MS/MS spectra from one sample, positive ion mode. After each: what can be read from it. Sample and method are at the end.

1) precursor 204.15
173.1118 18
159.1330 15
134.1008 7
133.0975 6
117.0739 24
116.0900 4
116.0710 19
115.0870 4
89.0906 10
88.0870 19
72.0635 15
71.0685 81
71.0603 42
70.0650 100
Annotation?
Fragments with one fitting formula: 71.0603 C3H7N2+, 70.0650 C4H8N+. No formula scored well. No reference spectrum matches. Elutes at 16.4 min.

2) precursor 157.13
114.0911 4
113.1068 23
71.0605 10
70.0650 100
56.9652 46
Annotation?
Fragments with one fitting formula: 113.1068 C6H13N2+. No formula scored well. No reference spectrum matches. Elutes at 16.4 min.

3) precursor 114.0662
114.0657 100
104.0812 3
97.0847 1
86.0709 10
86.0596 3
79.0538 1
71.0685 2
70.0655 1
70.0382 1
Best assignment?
Fragments with one fitting formula: 86.0709 C3H8N3+, 86.0596 C4H8NO+, 70.0655 C4H8N+. No formula scored well. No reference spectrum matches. Elutes at 16.4 min.

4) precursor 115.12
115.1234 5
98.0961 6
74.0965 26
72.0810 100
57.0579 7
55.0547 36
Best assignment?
No formula scored well. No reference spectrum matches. Elutes at 16.5 min.

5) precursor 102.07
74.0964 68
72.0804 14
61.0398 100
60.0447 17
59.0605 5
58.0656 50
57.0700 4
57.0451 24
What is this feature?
No formula scored well. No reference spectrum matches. Elutes at 16.5 min.

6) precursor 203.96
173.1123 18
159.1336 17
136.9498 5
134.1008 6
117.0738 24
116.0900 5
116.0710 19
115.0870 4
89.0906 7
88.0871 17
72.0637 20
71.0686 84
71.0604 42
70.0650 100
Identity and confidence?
No formula scored well. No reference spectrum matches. Elutes at 16.4 min.

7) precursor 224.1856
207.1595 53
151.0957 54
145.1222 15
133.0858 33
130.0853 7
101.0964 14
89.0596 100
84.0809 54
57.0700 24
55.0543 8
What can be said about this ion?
No formula scored well. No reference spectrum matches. Elutes at 16.4 min.

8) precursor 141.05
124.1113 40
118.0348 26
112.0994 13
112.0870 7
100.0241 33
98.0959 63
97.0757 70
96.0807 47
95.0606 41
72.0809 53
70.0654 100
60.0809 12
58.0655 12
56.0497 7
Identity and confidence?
Fragments with one fitting formula: 95.0606 C5H7N2+, 56.0497 C3H6N+. No formula scored well. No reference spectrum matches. Elutes at 16.5 min.

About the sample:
Sample origin: Homo sapiens
Mass spectrometer: Q Exactive
Preparation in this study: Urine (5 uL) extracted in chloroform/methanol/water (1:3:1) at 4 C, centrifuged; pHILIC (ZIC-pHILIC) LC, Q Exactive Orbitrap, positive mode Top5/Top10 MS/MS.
Run details: extract: chloroform/methanol/water (1:3:1); method: pHILIC, Q Exactive, positive mode MS/MS; material: urine; smoking: ExSmoker; clinical group: resistant hypertension patients
Study: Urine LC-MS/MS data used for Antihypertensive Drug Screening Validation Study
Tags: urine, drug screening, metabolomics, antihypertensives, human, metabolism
